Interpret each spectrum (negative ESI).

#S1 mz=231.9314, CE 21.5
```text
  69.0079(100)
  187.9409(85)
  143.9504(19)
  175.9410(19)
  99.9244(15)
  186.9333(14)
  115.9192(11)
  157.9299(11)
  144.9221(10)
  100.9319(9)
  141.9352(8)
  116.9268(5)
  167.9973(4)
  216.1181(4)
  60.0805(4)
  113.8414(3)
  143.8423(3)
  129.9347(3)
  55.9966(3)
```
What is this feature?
Reads as inorganic or metal-containing ion. Estimated probability 0.80. It comes off at 23.3 min.

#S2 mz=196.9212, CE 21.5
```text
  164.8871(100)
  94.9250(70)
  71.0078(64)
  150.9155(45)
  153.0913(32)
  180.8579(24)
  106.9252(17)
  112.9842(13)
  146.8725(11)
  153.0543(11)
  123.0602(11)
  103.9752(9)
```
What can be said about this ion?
Reads as inorganic or metal-containing ion. Estimated probability 0.80. The spectrum may be mixed. It comes off at 23.2 min.

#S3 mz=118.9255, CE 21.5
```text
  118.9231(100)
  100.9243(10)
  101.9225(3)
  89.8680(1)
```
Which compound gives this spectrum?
Reads as inorganic or metal-containing ion. This scan alone may not settle the call. Estimated probability 0.78. The spectrum may be mixed. It comes off at 23.3 min.

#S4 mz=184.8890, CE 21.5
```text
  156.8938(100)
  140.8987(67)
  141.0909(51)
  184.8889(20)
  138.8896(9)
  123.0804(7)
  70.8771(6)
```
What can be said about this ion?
Mass differences fit CO to 156.8938, CO2 to 140.8987. The spectrum may be mixed. It comes off at 23.3 min.

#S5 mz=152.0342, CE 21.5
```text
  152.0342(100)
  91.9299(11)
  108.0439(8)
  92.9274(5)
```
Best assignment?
Reads as inorganic or metal-containing ion. This scan alone may not settle the call. Estimated probability 0.78. It comes off at 23.3 min.

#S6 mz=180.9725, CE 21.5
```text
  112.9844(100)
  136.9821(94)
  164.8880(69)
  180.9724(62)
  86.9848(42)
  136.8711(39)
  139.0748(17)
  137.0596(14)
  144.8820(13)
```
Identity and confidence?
Reads as inorganic or metal-containing ion. Estimated probability 0.80. The spectrum may be mixed. It comes off at 23.3 min.

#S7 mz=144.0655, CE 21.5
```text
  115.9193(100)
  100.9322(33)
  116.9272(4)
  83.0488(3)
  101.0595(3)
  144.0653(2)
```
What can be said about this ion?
Reads as inorganic or metal-containing ion. Estimated probability 0.80. It comes off at 23.3 min.

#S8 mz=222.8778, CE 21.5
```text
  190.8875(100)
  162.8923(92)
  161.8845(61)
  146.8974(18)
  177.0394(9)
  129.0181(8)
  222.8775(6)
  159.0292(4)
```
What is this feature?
Reads as inorganic or metal-containing ion. Estimated probability 0.80. It comes off at 23.2 min.

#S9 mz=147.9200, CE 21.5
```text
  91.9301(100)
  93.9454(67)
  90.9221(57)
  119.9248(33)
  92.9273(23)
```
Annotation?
Reads as inorganic or metal-containing ion. Estimated probability 0.80. It comes off at 23.2 min.

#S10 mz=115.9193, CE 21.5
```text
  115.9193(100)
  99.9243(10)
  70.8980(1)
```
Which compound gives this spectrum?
Reads as inorganic or metal-containing ion. This scan alone may not settle the call. Estimated probability 0.78. It comes off at 23.3 min.

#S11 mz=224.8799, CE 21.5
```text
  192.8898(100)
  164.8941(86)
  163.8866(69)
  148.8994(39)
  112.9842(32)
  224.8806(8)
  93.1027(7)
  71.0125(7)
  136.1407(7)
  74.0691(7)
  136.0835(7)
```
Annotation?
Reads as inorganic or metal-containing ion. Estimated probability 0.80. It comes off at 23.3 min.

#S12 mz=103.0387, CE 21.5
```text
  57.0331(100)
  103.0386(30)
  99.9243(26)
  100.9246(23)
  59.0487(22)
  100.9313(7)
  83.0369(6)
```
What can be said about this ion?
Mass differences fit CO2 to 59.0487, CH2O2 to 57.0331. It comes off at 23.3 min.

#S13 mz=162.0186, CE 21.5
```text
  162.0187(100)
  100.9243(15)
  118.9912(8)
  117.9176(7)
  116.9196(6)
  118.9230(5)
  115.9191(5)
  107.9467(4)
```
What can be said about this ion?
Reads as inorganic or metal-containing ion. Estimated probability 0.80. The spectrum may be mixed. It comes off at 23.2 min.

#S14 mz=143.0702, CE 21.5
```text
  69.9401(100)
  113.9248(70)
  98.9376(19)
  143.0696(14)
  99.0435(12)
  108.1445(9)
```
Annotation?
Reads as inorganic or metal-containing ion. This scan alone may not settle the call. Estimated probability 0.78. The spectrum may be mixed. It comes off at 23.3 min.

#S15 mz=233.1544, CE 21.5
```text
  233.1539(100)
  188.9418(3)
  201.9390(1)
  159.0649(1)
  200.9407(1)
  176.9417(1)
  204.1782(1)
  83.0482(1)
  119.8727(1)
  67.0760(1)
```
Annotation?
Reads as inorganic or metal-containing ion. This scan alone may not settle the call. Estimated probability 0.78. It comes off at 23.2 min.

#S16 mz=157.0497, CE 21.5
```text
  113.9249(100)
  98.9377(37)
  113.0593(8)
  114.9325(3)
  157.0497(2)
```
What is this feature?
Reads as inorganic or metal-containing ion. Estimated probability 0.80. The spectrum may be mixed. It comes off at 23.3 min.

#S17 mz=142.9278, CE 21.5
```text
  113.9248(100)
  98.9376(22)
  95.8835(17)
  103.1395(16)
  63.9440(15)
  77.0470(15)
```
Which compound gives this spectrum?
Reads as inorganic or metal-containing ion. Estimated probability 0.65. The spectrum may be mixed. It comes off at 23.2 min.

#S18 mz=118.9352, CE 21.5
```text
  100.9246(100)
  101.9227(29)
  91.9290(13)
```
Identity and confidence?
Reads as inorganic or metal-containing ion. This scan alone may not settle the call. Estimated probability 0.78. The spectrum may be mixed. It comes off at 23.3 min.

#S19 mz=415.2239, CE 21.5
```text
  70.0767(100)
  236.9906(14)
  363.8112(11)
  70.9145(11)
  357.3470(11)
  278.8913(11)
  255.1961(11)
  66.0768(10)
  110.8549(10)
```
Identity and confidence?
Tentative composition C23H31N2O5-. This ion alone may not settle the call. Much of the strong signal is not assigned to this ion. It comes off at 23.2 min.

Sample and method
Source: Solanum lycopersicum
Acquired on: Thermo Q Exactive Plus Orbitrap
Preparation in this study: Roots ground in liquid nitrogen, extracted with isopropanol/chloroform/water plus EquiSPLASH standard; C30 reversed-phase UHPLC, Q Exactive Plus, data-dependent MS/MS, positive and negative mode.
Material: roots
Method: C30 reversed phase, negative mode
Strain: Moneymaker
Treatment: hypoxia (48 h waterlogging)
Extract: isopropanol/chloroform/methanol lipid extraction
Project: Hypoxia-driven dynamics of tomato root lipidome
